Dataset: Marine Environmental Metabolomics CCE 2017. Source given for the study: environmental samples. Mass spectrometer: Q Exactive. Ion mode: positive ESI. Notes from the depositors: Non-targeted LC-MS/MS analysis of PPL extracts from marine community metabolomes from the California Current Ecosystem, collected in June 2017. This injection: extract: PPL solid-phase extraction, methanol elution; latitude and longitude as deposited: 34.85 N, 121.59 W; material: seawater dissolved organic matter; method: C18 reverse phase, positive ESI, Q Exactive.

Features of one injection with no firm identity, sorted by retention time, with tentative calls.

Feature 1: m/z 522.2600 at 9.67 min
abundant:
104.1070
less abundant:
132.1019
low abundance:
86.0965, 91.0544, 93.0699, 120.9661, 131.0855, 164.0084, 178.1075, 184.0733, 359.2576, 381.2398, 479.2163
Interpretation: Tentatively the lipid LPE 20:5 (C25H42NO7P, [M+Na]+).
Assigned peaks: 479.2163: C23H37NaO7P+ (C2H5N lost); 381.2398: C23H34NaO3+ (C2H8NO4P lost); 178.1075: C7H16NO4+; 164.0084: C2H8NNaO4P+; 132.1019: C6H14NO2+; 104.1070: C5H14NO+; 86.0965: C5H12N+

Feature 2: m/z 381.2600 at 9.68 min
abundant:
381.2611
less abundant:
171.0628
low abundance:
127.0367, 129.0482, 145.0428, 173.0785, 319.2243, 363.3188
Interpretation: C20H38NaO5+; most likely C20H38O5 as [M+Na]+. No structure assigned. This ion alone may not settle the call.
Assigned peaks: 381.2611: C20H38NaO5+ (precursor); 173.0785: C6H14NaO4+; 171.0628: C6H12NaO4+

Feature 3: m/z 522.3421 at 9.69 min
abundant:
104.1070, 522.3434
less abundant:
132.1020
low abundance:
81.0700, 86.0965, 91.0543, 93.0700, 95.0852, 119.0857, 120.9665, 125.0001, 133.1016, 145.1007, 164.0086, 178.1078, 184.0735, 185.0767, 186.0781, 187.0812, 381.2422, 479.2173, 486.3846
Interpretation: Small ions: 132.1020 C6H14NO2+, 104.1070 C5H14NO+. Formula: undetermined. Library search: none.

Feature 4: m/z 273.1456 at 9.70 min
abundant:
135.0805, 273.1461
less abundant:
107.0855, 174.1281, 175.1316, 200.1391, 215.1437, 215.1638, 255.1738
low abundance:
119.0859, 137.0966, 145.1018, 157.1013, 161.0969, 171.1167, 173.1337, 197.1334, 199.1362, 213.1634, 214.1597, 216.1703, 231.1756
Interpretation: Composition C15H22NaO3+; not identified further. This scan alone may not settle the call.

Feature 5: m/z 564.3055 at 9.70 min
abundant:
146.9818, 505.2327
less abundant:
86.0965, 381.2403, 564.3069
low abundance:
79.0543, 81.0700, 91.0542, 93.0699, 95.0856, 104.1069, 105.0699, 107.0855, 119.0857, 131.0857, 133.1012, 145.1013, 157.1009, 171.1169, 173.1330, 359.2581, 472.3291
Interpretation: Likely the lipid LPC 20:5 (C28H48NO7P, [M+Na]+).
Assigned peaks: 564.3069: C28H48NNaO7P+ (precursor); 505.2327: C25H39NaO7P+ (C3H9N lost); 359.2581: C23H35O3+; 173.1330: C13H17+; 157.1009: C12H13+; 146.9818: C2H5NaO4P+; 131.0857: C10H11+; 119.0857: C9H11+; 107.0855: C8H11+; 105.0699: C8H9+; 95.0856: C7H11+; 93.0699: C7H9+; 91.0542: C7H7+; 86.0965: C5H12N+; 81.0700: C6H9+; 79.0543: C6H7+

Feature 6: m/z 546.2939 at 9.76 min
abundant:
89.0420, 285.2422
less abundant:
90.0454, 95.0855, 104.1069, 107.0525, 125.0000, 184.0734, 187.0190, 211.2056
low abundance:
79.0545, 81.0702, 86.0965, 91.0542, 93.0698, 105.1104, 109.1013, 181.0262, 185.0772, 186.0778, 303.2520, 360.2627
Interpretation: Composition C23H48NO11S+; not identified further. This scan alone may not settle the call.
Assigned peaks: 303.2520: C17H35O4+; 285.2422: C17H33O3+; 211.2056: C14H27O+; 184.0734: C9H12O4+•; 109.1013: C8H13+; 107.0525: C4H11OS+; 95.0855: C7H11+; 93.0698: C7H9+; 91.0542: C7H7+; 89.0420: C4H9S+; 81.0702: C6H9+; 79.0545: C6H7+

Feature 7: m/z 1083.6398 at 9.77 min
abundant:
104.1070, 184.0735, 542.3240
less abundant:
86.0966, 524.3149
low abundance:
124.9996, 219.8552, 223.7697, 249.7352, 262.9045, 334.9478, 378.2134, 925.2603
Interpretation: Ion formula probably C56H97N2O14P2+.
Assigned peaks: 184.0735: C5H15NO4P+; 124.9996: C2H6O4P+; 104.1070: C5H14NO+; 86.0966: C5H12N+

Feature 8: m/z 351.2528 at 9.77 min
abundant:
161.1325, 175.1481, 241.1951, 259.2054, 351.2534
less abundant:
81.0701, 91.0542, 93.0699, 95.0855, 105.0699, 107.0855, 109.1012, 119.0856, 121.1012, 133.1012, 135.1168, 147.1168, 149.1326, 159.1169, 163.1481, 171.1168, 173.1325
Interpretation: Likely the lipid MG 18:4 (C21H34O4, [M+H]+).
Assigned peaks: 351.2534: C21H35O4+ (precursor); 259.2054: C18H27O+ (C3H8O3 lost); 241.1951: C18H25+ (C3H10O4 lost); 175.1481: C13H19+ (C8H16O4 lost); 173.1325: C13H17+ (C8H18O4 lost); 171.1168: C13H15+ (C8H20O4 lost); 163.1481: C12H19+ (C9H16O4 lost); 161.1325: C12H17+ (C9H18O4 lost); 159.1169: C12H15+ (C9H20O4 lost); 149.1326: C11H17+; 147.1168: C11H15+; 135.1168: C10H15+; 121.1012: C9H13+; 119.0856: C9H11+; 109.1012: C8H13+; 107.0855: C8H11+; 105.0699: C8H9+; 95.0855: C7H11+; 93.0699: C7H9+; 91.0542: C7H7+; 81.0701: C6H9+

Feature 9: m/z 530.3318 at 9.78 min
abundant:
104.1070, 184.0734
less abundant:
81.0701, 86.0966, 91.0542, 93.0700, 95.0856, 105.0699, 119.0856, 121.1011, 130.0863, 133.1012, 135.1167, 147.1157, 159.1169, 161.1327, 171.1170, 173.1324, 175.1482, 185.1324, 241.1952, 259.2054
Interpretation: Small ions: 173.1324 C13H17+, 171.1170 C13H15+, 161.1327 C12H17+, 159.1169 C12H15+, 135.1167 C10H15+, 130.0863 C6H12NO2+, 121.1011 C9H13+, 119.0856 C9H11+, 105.0699 C8H9+, 104.1070 C5H14NO+, 95.0856 C7H11+, 93.0700 C7H9+, 91.0542 C7H7+, 86.0966 C5H12N+, 81.0701 C6H9+. Formula: undetermined. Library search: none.

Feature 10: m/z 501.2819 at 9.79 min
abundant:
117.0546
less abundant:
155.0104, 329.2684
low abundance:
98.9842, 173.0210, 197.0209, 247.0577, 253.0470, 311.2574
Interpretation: Tentatively the lipid LPG 16:0;O (C22H45O10P, [M+H]+).
Assigned peaks: 329.2684: C19H37O4+ (C3H9O6P lost); 311.2574: C19H35O3+ (C3H11O7P lost); 253.0470: C8H14O7P+; 197.0209: C5H10O6P+; 173.0210: C3H10O6P+; 155.0104: C3H8O5P+; 117.0546: C5H9O3+; 98.9842: H4O4P+

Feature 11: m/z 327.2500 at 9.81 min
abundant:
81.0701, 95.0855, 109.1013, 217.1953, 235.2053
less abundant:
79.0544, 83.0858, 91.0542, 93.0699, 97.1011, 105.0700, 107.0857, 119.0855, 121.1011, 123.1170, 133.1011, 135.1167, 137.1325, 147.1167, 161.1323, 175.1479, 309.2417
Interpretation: Small ions: 123.1170 C9H15+, 121.1011 C9H13+, 119.0855 C9H11+, 109.1013 C8H13+, 107.0857 C8H11+, 105.0700 C8H9+, 97.1011 C7H13+, 95.0855 C7H11+, 93.0699 C7H9+, 91.0542 C7H7+, 83.0858 C6H11+, 81.0701 C6H9+, 79.0544 C6H7+. Formula: undetermined. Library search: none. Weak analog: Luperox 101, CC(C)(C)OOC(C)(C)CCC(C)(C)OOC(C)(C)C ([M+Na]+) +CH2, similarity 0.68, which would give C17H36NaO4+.

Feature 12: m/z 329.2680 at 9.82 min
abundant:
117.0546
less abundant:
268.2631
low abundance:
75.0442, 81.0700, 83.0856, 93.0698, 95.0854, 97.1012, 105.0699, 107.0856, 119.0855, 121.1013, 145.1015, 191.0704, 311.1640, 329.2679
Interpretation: Ion formula probably C19H37O4+.
Assigned peaks: 329.2679: C19H37O4+ (precursor); 117.0546: C5H9O3+

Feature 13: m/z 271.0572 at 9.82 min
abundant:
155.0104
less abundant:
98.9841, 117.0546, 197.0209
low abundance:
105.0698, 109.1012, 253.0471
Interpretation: Tentative formulas, best first: C8H16O8P+ (score 0.86, explains 100%); C13H12NaO5+ (score 0.09, explains 96%). Under C8H16O8P+: main product ions: 253.0471 C8H14O7P+, 197.0209 C5H10O6P+, 155.0104 C3H8O5P+, 117.0546 C5H9O3+, 98.9841 H4O4P+. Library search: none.

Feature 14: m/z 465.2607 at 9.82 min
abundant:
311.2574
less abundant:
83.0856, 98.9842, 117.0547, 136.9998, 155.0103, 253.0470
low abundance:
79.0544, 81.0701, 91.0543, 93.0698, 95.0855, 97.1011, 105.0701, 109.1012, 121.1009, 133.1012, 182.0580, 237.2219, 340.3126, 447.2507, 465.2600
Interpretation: Ion formula probably C22H42O8P+.
Assigned peaks: 465.2600: C22H42O8P+ (precursor); 447.2507: C22H40O7P+ (H2O lost); 311.2574: C19H35O3+ (C3H7O5P lost); 253.0470: C8H14O7P+; 237.2219: C16H29O+; 155.0103: C3H8O5P+; 136.9998: C3H6O4P+; 121.1009: C9H13+; 117.0547: C5H9O3+; 109.1012: C8H13+; 105.0701: C8H9+; 98.9842: H4O4P+; 97.1011: C7H13+; 95.0855: C7H11+; 93.0698: C7H9+; 91.0543: C7H7+; 83.0856: C6H11+; 81.0701: C6H9+; 79.0544: C6H7+

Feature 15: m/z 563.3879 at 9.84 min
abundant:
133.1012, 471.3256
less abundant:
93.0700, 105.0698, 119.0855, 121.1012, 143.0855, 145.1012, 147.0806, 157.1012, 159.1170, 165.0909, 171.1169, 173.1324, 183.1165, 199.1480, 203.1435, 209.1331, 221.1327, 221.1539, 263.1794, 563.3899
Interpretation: C40H51O2+; most likely C40H50O2 as [M+H]+. No structure assigned. Class: Prenol lipids.
Assigned peaks: 563.3899: C40H51O2+ (precursor); 471.3256: C33H43O2+ (C7H8 lost); 263.1794: C20H23+; 221.1539: C14H21O2+; 221.1327: C17H17+; 209.1331: C16H17+; 203.1435: C14H19O+; 199.1480: C15H19+; 183.1165: C14H15+; 173.1324: C13H17+; 171.1169: C13H15+; 165.0909: C10H13O2+; 159.1170: C12H15+; 157.1012: C12H13+; 147.0806: C10H11O+; 143.0855: C11H11+; 121.1012: C9H13+; 119.0855: C9H11+; 105.0698: C8H9+; 93.0700: C7H9+

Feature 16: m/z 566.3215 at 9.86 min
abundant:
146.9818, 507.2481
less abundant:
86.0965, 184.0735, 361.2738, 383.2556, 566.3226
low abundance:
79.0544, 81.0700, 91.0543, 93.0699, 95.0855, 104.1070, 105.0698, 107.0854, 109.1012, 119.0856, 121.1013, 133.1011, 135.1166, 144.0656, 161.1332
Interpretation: C28H50NNaO7P+; most likely C28H50NO7P as [M+Na]+. No structure assigned. Class: Glycerophospholipids.
Assigned peaks: 566.3226: C28H50NNaO7P+ (precursor); 507.2481: C25H41NaO7P+ (C3H9N lost); 361.2738: C23H37O3+; 146.9818: C2H5NaO4P+; 107.0854: C8H11+; 104.1070: C5H14NO+; 95.0855: C7H11+; 93.0699: C7H9+; 91.0543: C7H7+; 86.0965: C5H12N+; 81.0700: C6H9+; 79.0544: C6H7+

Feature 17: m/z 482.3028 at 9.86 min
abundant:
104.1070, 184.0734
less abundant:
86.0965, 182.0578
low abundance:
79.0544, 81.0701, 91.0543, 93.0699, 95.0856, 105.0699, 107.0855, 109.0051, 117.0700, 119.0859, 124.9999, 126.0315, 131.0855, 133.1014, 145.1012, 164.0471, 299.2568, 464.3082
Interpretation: Small ions: 104.1070 C5H14NO+, 86.0965 C5H12N+. Tentative formulas, best first: C26H45NO5P+ (score 0.26, explains 92%). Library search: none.

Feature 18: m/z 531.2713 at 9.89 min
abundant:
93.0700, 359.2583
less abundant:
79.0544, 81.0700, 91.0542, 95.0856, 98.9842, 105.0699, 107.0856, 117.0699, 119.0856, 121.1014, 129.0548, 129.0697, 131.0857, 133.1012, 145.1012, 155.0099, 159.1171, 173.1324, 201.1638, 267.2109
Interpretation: Tentatively the lipid LPG 20:5 (C26H43O9P, [M+H]+).
Assigned peaks: 359.2583: C23H35O3+ (C3H9O6P lost); 267.2109: C20H27+; 201.1638: C15H21+; 173.1324: C13H17+; 159.1171: C12H15+; 155.0099: C3H8O5P+; 131.0857: C10H11+; 129.0697: C10H9+; 129.0548: C6H9O3+; 121.1014: C9H13+; 119.0856: C9H11+; 117.0699: C9H9+; 107.0856: C8H11+; 105.0699: C8H9+; 98.9842: H4O4P+; 95.0856: C7H11+; 93.0700: C7H9+; 91.0542: C7H7+; 81.0700: C6H9+; 79.0544: C6H7+

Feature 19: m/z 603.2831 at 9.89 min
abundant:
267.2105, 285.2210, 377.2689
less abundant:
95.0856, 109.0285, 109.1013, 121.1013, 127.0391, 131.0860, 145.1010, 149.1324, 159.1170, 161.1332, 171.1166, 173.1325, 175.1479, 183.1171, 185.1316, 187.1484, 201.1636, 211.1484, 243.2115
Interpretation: Tentatively the lipid SQMG 20:5 (C29H46O11S, [M+H]+).
Assigned peaks: 377.2689: C23H37O4+; 285.2210: C20H29O+; 267.2105: C20H27+; 243.2115: C18H27+; 211.1484: C16H19+; 201.1636: C15H21+; 187.1484: C14H19+; 185.1316: C14H17+; 183.1171: C14H15+; 175.1479: C13H19+; 173.1325: C13H17+; 171.1166: C13H15+; 161.1332: C12H17+; 159.1170: C12H15+; 149.1324: C11H17+; 131.0860: C10H11+; 127.0391: C6H7O3+; 121.1013: C9H13+; 109.1013: C8H13+; 109.0285: C6H5O2+; 95.0856: C7H11+

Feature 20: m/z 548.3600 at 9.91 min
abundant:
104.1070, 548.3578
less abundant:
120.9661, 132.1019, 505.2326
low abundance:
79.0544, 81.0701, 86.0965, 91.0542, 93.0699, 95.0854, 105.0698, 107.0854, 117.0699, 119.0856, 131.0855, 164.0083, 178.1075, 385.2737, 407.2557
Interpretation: Small ions: 132.1019 C6H14NO2+, 104.1070 C5H14NO+. Formula: undetermined. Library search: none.

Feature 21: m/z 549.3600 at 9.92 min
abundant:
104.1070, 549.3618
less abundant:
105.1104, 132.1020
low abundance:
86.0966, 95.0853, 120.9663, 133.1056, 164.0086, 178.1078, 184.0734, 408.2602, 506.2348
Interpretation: Small ions: 132.1020 C6H14NO2+, 104.1070 C5H14NO+. Formula: undetermined. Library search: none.

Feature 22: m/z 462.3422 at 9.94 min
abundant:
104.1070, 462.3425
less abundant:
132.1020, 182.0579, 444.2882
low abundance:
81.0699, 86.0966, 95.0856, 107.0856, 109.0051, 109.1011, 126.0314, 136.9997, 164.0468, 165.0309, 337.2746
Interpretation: Tentatively LDGCC 14:0, CCCCCCCCCCCCCC(=O)OCC(O)COC(OCC[N+](C)(C)C)C(=O)[O-] or a related isomer (C24H47NO7, [M+H]+).
Assigned peaks: 462.3425: C24H48NO7+ (precursor); 337.2746: C21H37O3+ (C3H11NO4 lost); 182.0579: C9H10O4+•; 132.1020: C6H14NO2+; 104.1070: C5H14NO+; 86.0966: C5H12N+
Possible structures for C24H47NO7 [M+H]+ (probability): LDGCC 14:0, CCCCCCCCCCCCCC(=O)OCC(O)COC(OCC[N+](C)(C)C)C(=O)[O-], p=36%; other, p=64%
